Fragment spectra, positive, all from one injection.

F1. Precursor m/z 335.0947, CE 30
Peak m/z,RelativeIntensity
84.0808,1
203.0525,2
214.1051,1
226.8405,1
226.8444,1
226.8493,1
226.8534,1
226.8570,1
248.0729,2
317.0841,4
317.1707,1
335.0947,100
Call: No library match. No formula scored well. Mass differences fit H2O to 317.0841, C5H8O4 to 203.0525. Small ions: 84.0808 C5H10N+. Often a marker: 84.0808 (lysine or pipecolate immonium); isomers are possible.

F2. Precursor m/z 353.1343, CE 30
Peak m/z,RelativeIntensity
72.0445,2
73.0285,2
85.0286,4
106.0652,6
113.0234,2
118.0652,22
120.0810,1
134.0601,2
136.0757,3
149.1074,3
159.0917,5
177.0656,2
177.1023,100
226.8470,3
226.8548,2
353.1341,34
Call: Likely cotinine-glucuronide, CN1C(=O)CCC1c1ccc[n+](C2OC(C(=O)[O-])C(O)C(O)C2O)c1 (C16H20N2O7, [M+H]+). Estimated probability 0.74.
Possible structures for C16H20N2O7 [M+H]+ (probability): 0.74 cotinine-glucuronide, CN1C(=O)CCC1c1ccc[n+](C2OC(C(=O)[O-])C(O)C(O)C2O)c1; 0.26 something else

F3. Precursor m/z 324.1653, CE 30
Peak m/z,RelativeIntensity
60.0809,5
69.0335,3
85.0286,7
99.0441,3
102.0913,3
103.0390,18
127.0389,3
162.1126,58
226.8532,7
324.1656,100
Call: Likely formula C13H25NO8 ([M+H]+, ion C13H26NO8+). Estimated probability 0.82.

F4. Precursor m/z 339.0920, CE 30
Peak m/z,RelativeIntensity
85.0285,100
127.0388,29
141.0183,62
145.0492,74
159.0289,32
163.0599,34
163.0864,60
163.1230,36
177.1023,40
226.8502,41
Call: Tentative composition C12H19O11+. Estimated probability 0.58.

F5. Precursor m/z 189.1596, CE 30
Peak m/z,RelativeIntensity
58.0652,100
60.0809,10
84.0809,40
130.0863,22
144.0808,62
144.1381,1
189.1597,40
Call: Composition C9H21N2O2+; not identified further. This scan alone may not settle the call. Estimated probability 0.98.

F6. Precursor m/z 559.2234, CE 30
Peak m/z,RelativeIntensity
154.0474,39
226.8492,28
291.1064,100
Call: Likely N-Acetyl-L-carnosine, CC(=O)NCCC(=O)NC(Cc1cnc[nH]1)C(=O)O (C11H16N4O4, [2M+Na]+). Another ion of the same compound would help confirm this. Estimated probability 0.86.

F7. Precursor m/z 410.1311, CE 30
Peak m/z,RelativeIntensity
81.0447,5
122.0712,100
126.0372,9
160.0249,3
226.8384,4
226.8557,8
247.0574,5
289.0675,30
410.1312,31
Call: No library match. Ranked ion formulas (unconfirmed): C17H24N5O3S2+ (84% of fragment height). Small ions: 122.0712 C6H8N3+, 81.0447 C4H5N2+.

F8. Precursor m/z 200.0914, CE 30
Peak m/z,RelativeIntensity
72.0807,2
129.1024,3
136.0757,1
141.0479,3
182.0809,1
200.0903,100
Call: Composition C9H14NO4+; not identified further. Possibly formed in the source.

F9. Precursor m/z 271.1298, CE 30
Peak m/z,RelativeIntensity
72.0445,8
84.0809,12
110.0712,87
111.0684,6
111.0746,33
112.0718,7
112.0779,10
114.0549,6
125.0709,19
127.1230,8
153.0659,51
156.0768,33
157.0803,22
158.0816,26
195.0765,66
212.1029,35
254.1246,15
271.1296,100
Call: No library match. No formula scored well. Mass differences fit C6H10O4 to 125.0709. Small ions: 153.0659 C7H9N2O2+, 127.1230 C7H15N2+, 125.0709 C6H9N2O+, 114.0549 C5H8NO2+, 110.0712 C5H8N3+, 84.0809 C5H10N+, 72.0445 C3H6NO+. Often a marker: 110.0712 (histidine immonium); isomers are possible.

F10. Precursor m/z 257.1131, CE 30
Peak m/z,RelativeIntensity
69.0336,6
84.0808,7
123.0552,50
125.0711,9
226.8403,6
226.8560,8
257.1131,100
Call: Tentative composition C11H17N2O5+. Another ion of the same compound would help confirm this. Estimated probability 0.90.

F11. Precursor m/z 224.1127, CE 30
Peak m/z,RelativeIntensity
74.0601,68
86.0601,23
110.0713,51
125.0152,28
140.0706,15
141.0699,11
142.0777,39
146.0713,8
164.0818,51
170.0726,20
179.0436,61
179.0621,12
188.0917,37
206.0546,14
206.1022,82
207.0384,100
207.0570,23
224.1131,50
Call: Composition C8H18NO6+; not identified further. Another ion of the same compound would help confirm this.

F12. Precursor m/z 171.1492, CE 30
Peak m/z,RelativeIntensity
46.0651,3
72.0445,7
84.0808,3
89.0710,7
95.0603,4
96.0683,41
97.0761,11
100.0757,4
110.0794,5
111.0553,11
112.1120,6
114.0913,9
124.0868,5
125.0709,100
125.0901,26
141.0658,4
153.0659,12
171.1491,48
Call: Likely formula C9H18N2O ([M+H]+, ion C9H19N2O+).

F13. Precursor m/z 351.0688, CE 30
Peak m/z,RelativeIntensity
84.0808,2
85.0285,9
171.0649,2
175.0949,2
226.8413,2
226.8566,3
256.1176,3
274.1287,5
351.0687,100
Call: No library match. No formula scored well. Small ions: 171.0649 C8H11O4+, 85.0285 C4H5O2+, 84.0808 C5H10N+. Often a marker: 84.0808 (lysine or pipecolate immonium); isomers are possible.

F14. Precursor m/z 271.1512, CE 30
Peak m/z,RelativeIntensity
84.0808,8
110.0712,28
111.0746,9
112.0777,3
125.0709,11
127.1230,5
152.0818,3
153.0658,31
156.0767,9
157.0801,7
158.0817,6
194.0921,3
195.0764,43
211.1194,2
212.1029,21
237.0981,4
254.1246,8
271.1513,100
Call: Likely formula C10H18N6O3 ([M+H]+, ion C10H19N6O3+). Likely class: Carboxylic acids and derivatives. Estimated probability 0.83.

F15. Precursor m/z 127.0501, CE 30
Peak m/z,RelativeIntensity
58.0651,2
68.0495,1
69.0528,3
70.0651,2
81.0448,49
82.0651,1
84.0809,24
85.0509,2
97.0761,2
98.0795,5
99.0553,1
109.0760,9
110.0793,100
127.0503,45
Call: Likely formula C5H6N2O2 ([M+H]+, ion C5H7N2O2+).

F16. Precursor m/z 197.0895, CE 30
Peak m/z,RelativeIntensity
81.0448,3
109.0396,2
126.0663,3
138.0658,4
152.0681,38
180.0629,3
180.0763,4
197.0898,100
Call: Tentative composition C7H14N2NaO3+. Estimated probability 0.57.
Possible structures for C7H14N2O3 [M+Na]+ (probability): 0.12 N-Alpha-Acetyl-Ornithine, CC(=O)NC(CCCN)C(=O)O; 0.04 N-epsilon-Formyl-L-lysine, NC(CCCCNC=O)C(=O)O; 0.84 something else

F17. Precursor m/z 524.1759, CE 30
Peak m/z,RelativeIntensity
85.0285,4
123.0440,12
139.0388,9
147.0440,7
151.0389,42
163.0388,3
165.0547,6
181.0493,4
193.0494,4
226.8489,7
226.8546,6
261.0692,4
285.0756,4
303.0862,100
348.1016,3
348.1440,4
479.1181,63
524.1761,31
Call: Likely formula C24H26O12 ([M+NH4]+, ion C24H30NO12+). Estimated probability 0.84.

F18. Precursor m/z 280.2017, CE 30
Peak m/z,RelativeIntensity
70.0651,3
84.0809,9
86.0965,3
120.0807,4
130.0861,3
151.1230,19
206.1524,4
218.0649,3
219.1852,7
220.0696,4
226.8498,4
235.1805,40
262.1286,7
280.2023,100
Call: Tentative composition C15H26N3O2+. Estimated probability 0.61.

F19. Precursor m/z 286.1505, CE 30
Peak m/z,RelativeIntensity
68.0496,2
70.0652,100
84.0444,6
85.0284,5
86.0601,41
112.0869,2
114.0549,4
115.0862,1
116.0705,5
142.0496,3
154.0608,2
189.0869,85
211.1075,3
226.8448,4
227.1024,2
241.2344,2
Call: Likely formula C11H19N5O4 ([M+H]+, ion C11H20N5O4+). Likely class: Carboxylic acids and derivatives. Estimated probability 0.77.
Possible structures for C11H19N5O4 [M+H]+ (probability): 0.07 NC(N)=NCCCC(NC(=O)C1CCC(=O)N1)C(=O)O; 0.06 cyclo(L-arginyl-glutamyl), N=C(N)NCCCC1NC(=O)C(CCC(=O)O)NC1=O; 0.87 something else

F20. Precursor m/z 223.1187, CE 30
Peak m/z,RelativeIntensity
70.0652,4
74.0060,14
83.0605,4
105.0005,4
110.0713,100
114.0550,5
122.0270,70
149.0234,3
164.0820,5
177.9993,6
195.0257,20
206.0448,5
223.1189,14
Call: Composition C10H15N4O2+; not identified further.

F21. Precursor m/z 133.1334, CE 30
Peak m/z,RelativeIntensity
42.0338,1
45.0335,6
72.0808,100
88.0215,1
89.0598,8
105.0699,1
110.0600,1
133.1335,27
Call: Likely formula C6H16N2O ([M+H]+, ion C6H17N2O+). Likely class: Organonitrogen compounds. Estimated probability 0.86.

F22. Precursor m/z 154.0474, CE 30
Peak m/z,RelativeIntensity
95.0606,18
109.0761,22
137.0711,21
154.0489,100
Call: Composition C5H9NNaO3+; not identified further. Another ion of the same compound would help confirm this.

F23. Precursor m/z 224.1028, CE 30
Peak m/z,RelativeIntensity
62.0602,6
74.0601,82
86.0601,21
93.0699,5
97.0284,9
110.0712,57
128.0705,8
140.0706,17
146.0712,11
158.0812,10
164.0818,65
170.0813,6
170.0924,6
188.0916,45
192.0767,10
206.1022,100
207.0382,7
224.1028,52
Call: Tentative composition C10H14N3O3+. Another ion of the same compound would help confirm this. Estimated probability 0.86.

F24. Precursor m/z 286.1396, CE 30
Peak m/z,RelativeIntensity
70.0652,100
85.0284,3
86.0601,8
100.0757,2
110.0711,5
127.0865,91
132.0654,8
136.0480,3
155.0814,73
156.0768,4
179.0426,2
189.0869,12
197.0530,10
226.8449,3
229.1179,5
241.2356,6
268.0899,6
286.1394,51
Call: Likely Glycyl-prolyl-hydroxyproline, NCC(=O)N1CCCC1C(=O)N1CC(O)CC1C(=O)O or a close isomer (C12H19N3O5, [M+H]+). Likely class: Carboxylic acids and derivatives. Estimated probability 0.77.
Possible structures for C12H19N3O5 [M+H]+ (probability): 0.77 Glycyl-prolyl-hydroxyproline, NCC(=O)N1CCCC1C(=O)N1CC(O)CC1C(=O)O; 0.03 Gly-Pro-Hyp, NCC(=O)N1CCCC1C(=O)N1CCC(O)C1C(=O)O; 0.20 something else

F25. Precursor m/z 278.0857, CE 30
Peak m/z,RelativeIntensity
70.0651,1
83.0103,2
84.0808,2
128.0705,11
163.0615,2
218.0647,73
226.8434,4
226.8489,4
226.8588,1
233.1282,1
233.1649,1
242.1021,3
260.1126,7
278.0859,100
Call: Likely formula C9H13N5O4 ([M+Na]+, ion C9H13N5NaO4+). Estimated probability 0.79.
Possible structures for C9H13N5O4 [M+Na]+ (probability): 0.09 7,8-Dihydroneopterin, N=c1nc(O)c2c([nH]1)NCC(C(O)C(O)CO)=N2; 0.03 Nc1nc2c(c(=O)[nH]1)NCC(C(O)C(O)CO)=N2; 0.88 something else
